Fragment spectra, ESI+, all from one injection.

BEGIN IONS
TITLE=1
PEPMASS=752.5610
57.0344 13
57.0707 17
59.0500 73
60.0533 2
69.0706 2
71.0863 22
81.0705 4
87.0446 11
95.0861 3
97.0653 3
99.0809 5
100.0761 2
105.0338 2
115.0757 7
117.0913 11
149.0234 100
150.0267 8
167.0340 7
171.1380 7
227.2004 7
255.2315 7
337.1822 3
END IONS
Low-mass fragments fit 117.0913 C6H13O2+, 71.0863 C5H11+, 59.0500 C3H7O+. No confident formula. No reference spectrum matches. Eluted at 42.9 min.

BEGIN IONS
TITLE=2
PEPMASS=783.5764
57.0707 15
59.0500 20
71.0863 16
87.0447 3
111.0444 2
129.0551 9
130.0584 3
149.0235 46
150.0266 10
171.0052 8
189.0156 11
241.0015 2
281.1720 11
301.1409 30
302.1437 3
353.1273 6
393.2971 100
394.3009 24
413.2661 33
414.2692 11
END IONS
Low-mass fragments fit 129.0551 C6H9O3+, 71.0863 C5H11+, 59.0500 C3H7O+. No confident formula. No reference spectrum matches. Eluted at 43.0 min.

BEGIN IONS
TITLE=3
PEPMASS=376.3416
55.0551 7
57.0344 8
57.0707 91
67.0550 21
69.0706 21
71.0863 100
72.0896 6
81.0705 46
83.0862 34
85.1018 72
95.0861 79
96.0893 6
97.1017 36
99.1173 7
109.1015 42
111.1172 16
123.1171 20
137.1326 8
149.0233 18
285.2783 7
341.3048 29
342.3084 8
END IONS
Low-mass fragments fit 95.0861 C7H11+, 85.1018 C6H13+, 71.0863 C5H11+. No confident formula. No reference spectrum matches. Eluted at 43.0 min.

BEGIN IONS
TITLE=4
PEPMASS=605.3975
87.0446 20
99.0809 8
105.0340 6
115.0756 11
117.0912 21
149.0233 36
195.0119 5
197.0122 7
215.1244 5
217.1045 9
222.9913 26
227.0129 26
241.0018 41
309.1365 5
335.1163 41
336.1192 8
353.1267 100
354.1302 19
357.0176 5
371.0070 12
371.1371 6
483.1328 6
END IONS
Low-mass fragments fit 117.0912 C6H13O2+, 115.0756 C6H11O2+, 87.0446 C4H7O2+. No confident formula. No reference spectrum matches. Eluted at 43.0 min.

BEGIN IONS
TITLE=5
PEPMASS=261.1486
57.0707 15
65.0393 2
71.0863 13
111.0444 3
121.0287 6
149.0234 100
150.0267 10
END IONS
Low-mass fragments fit 71.0863 C5H11+. No confident formula. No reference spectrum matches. Eluted at 43.0 min.

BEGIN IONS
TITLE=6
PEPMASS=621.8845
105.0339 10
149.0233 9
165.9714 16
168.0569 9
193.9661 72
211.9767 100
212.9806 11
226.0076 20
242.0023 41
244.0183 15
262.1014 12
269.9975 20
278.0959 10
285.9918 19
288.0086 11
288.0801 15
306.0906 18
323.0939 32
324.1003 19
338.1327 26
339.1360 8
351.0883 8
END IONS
No confident formula. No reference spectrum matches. Eluted at 43.0 min.

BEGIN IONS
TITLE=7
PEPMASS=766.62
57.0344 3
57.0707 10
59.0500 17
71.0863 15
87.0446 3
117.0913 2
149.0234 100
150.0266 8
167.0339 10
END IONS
Low-mass fragments fit 71.0863 C5H11+, 59.0500 C3H7O+. No confident formula. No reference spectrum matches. Eluted at 43.0 min.

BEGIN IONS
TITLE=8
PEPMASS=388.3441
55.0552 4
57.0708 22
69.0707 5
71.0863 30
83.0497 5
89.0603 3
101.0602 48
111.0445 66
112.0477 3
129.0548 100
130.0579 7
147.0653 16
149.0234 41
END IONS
Low-mass fragments fit 129.0548 C6H9O3+, 111.0445 C6H7O2+, 101.0602 C5H9O2+. No confident formula. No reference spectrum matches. Eluted at 43.1 min.

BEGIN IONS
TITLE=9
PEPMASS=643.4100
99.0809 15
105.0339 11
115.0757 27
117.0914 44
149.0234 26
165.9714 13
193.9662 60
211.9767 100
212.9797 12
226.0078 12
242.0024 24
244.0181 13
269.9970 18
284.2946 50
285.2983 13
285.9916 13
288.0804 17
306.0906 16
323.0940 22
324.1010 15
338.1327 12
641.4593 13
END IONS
Low-mass fragments fit 117.0914 C6H13O2+, 115.0757 C6H11O2+, 99.0809 C6H11O+. No confident formula. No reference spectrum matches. Eluted at 43.1 min.

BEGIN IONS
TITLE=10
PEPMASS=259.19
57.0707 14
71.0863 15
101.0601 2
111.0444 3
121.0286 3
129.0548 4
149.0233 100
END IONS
Low-mass fragments fit 71.0863 C5H11+, 57.0707 C4H9+. No confident formula. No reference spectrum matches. Eluted at 43.1 min.

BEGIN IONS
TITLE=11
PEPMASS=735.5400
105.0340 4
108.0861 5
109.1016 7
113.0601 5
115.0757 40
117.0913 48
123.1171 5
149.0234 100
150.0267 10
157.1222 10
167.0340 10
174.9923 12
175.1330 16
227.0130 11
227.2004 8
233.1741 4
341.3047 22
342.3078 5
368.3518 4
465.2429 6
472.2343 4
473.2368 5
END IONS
Low-mass fragments fit 117.0913 C6H13O2+, 115.0757 C6H11O2+, 109.1016 C8H13+. No confident formula. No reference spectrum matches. Eluted at 43.1 min.

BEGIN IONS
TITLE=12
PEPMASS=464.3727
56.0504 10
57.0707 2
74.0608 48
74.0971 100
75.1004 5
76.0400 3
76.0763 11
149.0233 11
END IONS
Low-mass fragments fit 76.0763 C3H10NO+, 74.0971 C4H12N+, 74.0608 C3H8NO+. No confident formula. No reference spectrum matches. Eluted at 43.1 min.

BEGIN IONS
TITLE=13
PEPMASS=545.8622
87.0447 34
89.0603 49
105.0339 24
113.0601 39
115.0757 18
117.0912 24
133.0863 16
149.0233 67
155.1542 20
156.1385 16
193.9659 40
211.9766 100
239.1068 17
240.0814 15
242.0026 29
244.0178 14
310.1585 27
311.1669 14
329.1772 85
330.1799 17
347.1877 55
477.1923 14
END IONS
Low-mass fragments fit 113.0601 C6H9O2+, 89.0603 C4H9O2+, 87.0447 C4H7O2+. Often a marker: 89.0603 (polyethylene glycol unit); isomers are possible. No confident formula. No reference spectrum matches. Eluted at 43.1 min.

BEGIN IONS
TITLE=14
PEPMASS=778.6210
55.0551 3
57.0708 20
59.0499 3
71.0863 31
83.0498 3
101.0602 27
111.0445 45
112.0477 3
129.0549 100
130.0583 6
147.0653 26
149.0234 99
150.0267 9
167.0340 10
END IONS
Low-mass fragments fit 129.0549 C6H9O3+, 111.0445 C6H7O2+, 71.0863 C5H11+. No confident formula. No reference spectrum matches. Eluted at 43.2 min.

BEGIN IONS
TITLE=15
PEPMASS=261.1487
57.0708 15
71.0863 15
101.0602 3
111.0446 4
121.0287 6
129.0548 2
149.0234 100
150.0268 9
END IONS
Low-mass fragments fit 71.0863 C5H11+. No confident formula. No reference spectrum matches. Eluted at 43.2 min.

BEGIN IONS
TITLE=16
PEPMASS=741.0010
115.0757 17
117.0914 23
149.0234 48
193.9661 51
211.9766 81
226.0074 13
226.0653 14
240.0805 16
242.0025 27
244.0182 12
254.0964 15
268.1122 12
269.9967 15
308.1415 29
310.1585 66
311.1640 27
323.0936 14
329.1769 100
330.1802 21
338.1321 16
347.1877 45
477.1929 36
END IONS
Low-mass fragments fit 117.0914 C6H13O2+, 115.0757 C6H11O2+. No confident formula. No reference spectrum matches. Eluted at 43.2 min.

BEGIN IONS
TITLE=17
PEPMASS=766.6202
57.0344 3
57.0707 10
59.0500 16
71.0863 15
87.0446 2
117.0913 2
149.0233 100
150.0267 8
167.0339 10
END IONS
Low-mass fragments fit 71.0863 C5H11+, 59.0500 C3H7O+. No confident formula. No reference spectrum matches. Eluted at 43.2 min.

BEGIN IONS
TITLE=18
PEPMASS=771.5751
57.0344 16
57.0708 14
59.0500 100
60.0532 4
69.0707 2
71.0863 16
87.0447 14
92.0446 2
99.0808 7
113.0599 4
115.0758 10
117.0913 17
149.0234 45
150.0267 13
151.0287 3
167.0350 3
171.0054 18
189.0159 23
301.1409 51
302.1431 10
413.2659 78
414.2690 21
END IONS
Low-mass fragments fit 117.0913 C6H13O2+, 71.0863 C5H11+, 59.0500 C3H7O+. No confident formula. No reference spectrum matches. Eluted at 43.3 min.

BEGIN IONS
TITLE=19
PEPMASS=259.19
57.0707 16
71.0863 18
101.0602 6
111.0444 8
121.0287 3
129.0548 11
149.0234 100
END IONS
Low-mass fragments fit 129.0548 C6H9O3+, 101.0602 C5H9O2+, 71.0863 C5H11+. No confident formula. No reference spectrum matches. Eluted at 43.3 min.

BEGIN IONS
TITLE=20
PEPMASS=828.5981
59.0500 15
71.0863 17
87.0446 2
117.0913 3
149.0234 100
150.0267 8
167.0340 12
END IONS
Low-mass fragments fit 71.0863 C5H11+, 59.0500 C3H7O+. No confident formula. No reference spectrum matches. Eluted at 43.3 min.

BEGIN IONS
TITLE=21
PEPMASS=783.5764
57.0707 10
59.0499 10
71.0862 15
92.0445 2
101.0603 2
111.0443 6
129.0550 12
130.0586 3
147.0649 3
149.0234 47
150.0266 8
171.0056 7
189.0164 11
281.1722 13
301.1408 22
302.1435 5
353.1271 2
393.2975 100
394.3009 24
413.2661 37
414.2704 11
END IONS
Low-mass fragments fit 129.0550 C6H9O3+, 71.0862 C5H11+, 59.0499 C3H7O+. No confident formula. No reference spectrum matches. Eluted at 43.3 min.

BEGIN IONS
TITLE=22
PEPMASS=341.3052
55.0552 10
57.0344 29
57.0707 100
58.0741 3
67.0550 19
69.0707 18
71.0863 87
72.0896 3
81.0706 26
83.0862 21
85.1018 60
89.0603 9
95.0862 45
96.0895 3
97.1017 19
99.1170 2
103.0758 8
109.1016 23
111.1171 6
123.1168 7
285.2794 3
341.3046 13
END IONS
Low-mass fragments fit 95.0862 C7H11+, 85.1018 C6H13+, 71.0863 C5H11+. No confident formula. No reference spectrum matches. Eluted at 43.3 min.

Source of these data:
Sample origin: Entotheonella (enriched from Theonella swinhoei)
Acquired on: Q Exactive
Project: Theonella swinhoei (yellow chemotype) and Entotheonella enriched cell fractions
